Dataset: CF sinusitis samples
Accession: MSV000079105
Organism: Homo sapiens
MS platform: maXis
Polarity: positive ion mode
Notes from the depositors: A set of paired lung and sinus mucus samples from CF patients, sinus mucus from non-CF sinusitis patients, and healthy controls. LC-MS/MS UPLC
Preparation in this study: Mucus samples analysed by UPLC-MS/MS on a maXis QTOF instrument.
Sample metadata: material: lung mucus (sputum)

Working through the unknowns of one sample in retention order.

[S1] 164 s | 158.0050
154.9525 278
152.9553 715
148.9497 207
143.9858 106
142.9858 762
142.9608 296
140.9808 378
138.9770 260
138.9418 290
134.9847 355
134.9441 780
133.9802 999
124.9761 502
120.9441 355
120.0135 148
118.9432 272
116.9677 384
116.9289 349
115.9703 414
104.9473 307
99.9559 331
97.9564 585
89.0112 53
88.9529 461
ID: Reads as inorganic or metal-containing ion.

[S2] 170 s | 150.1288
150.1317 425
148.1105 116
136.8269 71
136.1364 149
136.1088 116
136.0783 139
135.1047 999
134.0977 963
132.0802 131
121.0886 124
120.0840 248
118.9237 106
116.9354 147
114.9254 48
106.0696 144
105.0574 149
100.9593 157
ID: Ion formula C10H16N+; adduct and structure open. This scan alone may not settle the call.
Annotated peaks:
134.0977 C9H12N+ (loss of CH4)
135.1047 C9H13N+•

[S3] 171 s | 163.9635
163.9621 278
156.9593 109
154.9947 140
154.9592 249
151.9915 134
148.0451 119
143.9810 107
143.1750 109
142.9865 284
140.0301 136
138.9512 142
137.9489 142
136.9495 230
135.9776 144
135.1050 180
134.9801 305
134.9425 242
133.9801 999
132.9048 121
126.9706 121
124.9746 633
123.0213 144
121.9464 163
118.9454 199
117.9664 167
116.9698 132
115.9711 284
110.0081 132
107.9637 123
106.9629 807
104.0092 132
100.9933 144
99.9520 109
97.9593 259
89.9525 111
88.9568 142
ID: Reads as inorganic or metal-containing ion.

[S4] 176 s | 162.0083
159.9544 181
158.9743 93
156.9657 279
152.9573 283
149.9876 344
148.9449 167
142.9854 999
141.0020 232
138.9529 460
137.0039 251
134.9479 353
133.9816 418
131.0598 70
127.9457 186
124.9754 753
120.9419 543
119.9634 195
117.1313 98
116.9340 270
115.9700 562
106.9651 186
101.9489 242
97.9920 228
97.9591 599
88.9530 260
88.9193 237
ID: Reads as inorganic or metal-containing ion.

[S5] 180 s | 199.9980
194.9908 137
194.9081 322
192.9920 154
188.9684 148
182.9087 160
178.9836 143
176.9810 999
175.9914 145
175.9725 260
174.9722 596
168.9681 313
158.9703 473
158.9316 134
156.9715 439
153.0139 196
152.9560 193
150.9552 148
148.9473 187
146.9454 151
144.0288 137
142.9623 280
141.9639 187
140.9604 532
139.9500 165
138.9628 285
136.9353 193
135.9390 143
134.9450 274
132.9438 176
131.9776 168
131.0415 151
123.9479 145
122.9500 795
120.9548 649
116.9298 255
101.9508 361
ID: Reads as inorganic or metal-containing ion. This scan alone may not settle the call.

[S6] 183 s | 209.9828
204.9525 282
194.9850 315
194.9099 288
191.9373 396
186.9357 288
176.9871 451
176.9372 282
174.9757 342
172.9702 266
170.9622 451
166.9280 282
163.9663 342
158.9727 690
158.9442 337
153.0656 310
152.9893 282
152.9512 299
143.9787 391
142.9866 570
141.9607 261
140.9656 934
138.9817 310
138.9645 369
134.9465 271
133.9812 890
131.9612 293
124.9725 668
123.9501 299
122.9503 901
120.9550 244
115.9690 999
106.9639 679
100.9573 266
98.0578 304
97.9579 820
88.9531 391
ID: Reads as inorganic or metal-containing ion.

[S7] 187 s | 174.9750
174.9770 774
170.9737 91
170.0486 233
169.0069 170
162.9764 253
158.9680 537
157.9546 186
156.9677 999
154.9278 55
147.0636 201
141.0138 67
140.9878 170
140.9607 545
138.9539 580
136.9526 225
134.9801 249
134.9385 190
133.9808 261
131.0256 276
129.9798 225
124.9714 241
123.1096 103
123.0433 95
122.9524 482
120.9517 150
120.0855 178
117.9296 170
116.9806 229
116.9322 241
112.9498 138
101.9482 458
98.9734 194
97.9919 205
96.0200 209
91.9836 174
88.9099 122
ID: Reads as inorganic or metal-containing ion.

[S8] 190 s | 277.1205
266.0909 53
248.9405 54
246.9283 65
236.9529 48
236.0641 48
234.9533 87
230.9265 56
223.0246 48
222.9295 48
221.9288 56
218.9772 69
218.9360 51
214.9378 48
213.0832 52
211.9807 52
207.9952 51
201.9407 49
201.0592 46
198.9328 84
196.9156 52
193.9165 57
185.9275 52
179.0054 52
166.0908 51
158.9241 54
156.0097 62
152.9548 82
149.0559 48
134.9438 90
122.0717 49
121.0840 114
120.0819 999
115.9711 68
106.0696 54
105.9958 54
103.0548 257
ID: Ion C14H17N2O4+, likely [M+H]+ of C14H16N2O4; structure open.
Ranked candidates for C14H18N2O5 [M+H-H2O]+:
Glutamylphenylalanine, NC(CCC(=O)NC(Cc1ccccc1)C(=O)O)C(=O)O 10%
something else 90%
Annotated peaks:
103.0548 C8H7+
120.0819 C8H10N+
149.0559 C4H9N2O4+

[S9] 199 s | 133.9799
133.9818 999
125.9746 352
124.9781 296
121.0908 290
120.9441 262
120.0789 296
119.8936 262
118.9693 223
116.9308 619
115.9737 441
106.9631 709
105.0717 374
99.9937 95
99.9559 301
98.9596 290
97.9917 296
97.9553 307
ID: Reads as inorganic or metal-containing ion.

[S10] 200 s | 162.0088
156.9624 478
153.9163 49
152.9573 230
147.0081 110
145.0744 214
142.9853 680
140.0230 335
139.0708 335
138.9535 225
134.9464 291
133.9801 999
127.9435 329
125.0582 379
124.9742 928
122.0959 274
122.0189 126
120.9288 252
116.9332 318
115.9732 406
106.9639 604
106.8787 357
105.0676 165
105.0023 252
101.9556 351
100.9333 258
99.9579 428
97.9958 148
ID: Reads as inorganic or metal-containing ion.

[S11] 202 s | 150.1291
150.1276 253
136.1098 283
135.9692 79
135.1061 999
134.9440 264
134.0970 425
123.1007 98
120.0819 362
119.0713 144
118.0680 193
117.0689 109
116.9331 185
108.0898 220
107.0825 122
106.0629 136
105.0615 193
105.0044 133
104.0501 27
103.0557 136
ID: Ion formula C10H16N+; adduct and structure open. This scan alone may not settle the call. Some main peaks are unassigned, so the spectrum may be mixed.

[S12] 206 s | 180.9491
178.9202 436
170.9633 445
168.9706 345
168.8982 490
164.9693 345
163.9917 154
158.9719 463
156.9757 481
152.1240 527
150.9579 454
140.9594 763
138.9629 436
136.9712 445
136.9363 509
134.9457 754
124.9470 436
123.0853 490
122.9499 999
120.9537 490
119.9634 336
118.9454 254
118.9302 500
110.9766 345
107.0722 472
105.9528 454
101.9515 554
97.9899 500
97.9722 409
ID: Reads as inorganic or metal-containing ion.

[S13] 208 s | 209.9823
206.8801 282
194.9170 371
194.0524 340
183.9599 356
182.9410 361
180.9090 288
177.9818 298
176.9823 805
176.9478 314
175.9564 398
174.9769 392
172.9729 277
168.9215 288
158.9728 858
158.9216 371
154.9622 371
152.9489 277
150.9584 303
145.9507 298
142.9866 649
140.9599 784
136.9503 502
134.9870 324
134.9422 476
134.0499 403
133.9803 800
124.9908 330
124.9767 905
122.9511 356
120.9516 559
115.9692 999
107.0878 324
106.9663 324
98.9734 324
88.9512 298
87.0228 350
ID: Reads as inorganic or metal-containing ion.

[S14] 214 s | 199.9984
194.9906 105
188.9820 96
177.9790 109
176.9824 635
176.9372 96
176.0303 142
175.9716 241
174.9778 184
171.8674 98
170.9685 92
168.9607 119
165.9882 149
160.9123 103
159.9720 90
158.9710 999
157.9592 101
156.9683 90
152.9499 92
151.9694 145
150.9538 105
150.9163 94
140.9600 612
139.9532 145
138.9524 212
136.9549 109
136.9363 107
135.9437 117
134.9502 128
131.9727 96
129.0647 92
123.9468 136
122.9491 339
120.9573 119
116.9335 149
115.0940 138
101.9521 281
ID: Reads as inorganic or metal-containing ion.

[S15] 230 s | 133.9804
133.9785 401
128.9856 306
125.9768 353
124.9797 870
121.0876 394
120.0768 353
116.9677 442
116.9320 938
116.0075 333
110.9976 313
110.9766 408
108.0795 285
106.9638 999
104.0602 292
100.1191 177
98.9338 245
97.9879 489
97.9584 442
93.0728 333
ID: Reads as inorganic or metal-containing ion.

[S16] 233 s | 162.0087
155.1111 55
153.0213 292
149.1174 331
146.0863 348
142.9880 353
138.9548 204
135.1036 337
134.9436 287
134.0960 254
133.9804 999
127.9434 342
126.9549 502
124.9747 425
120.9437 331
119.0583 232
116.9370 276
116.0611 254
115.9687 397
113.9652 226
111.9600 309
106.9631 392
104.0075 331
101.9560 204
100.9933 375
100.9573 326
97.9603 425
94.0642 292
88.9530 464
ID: Reads as inorganic or metal-containing ion.
